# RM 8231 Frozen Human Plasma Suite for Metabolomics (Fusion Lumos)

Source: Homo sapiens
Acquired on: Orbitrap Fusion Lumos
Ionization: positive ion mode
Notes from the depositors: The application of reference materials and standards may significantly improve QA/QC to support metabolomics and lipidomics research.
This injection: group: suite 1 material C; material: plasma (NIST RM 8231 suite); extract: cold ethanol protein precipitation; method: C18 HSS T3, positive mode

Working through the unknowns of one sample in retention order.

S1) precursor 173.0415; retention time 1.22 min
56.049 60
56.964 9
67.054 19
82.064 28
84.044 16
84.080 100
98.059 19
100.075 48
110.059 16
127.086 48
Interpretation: Unknown.

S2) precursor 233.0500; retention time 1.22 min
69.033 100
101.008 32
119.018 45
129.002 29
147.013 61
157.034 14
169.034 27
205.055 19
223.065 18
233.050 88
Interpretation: Mass differences fit CO to 205.055, CH2O2 + H2O to 169.034, C5H8O4 to 101.008.

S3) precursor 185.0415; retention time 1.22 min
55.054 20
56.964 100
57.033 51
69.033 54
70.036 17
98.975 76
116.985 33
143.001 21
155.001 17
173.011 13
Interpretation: Ion formula probably C6H10NaO5+. This ion alone may not settle the call. Much of the strong signal is not assigned to this ion.
